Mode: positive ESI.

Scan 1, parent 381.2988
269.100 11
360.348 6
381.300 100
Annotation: Ion formula C21H42NaO4+; adduct and structure open. Another ion of the same compound would help confirm this. Retention 462 s.

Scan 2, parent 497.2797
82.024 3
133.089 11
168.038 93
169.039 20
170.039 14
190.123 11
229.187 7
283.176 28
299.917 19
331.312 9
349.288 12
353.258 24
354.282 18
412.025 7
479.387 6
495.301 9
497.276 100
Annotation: Ion formula C28H43NaO4P+; adduct and structure open. Another ion of the same compound would help confirm this. Retention 429 s.

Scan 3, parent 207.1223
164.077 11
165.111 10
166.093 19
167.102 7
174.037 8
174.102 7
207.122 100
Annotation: Best ion formula, uncertain: C10H15N4O+. A better scan would help confirm this. Retention 473 s.

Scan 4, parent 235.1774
86.097 12 C5H12N+
219.084 2
235.181 100 C14H23N2O+ (precursor)
Annotation: Likely formula C14H22N2O ([M+H]+, ion C14H23N2O+). (p = 0.72). Retention 430 s.

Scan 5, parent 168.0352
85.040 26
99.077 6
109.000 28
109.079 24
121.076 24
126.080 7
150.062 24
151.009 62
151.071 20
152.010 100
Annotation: Mass differences fit NH3 to 151.009. Retention 503 s.

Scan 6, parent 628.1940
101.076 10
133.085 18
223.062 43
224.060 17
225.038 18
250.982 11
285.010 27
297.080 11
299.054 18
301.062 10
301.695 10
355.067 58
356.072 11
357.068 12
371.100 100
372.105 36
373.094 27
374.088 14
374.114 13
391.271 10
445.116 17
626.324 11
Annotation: Likely siloxane background ion. A better scan would help confirm this. (p = 0.93). Retention 482 s.

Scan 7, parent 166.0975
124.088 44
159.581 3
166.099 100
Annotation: Best ion formula, uncertain: C8H12N3O+. A better scan would help confirm this. Retention 478 s.

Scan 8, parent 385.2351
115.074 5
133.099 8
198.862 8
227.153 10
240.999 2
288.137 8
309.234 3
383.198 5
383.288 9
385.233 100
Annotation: Best ion formula, uncertain: C22H34NaO4+. A better scan would help confirm this. Retention 468 s.

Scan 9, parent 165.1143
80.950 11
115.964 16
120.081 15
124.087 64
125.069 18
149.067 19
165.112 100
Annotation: Best ion formula, uncertain: C8H13N4+. A better scan would help confirm this. Retention 468 s.

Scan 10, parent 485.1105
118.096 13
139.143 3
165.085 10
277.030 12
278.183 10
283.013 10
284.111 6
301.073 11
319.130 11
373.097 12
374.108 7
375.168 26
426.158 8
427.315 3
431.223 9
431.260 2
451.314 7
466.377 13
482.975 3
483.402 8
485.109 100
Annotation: Best ion formula, uncertain: C23H21F3N2NaO3S+. Another ion of the same compound would help confirm this. Retention 417 s.

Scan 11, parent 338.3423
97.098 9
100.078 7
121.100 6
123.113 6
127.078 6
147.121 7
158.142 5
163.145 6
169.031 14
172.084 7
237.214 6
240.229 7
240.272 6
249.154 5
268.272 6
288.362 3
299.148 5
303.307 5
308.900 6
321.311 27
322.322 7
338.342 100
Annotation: Best ion formula, uncertain: C22H44NO+. Retention 498 s.

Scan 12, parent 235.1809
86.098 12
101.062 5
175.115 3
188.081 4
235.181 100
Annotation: Best ion formula, uncertain: C14H23N2O+. A better scan would help confirm this. Retention 444 s.

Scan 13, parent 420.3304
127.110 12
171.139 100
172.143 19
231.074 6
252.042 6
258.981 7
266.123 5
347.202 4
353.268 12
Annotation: Tentative formulas, best first: C22H46NO6+, score 0.34. Small ions: 171.139 C10H19O2+. Retention 435 s.

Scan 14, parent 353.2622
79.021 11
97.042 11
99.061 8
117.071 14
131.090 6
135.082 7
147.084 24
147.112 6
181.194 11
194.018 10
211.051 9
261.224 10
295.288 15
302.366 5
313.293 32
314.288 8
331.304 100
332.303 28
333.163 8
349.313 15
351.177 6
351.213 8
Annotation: Small ions: 147.112 C6H15N2O2+, 117.071 C9H9+. Retention 429 s.

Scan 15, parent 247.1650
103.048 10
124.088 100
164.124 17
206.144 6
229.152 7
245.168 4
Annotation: Best ion formula, uncertain: C11H23N2O4+. (p = 0.52). Retention 478 s.

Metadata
Mass spectrometer: maXis
Sample metadata: run type: blank
Project: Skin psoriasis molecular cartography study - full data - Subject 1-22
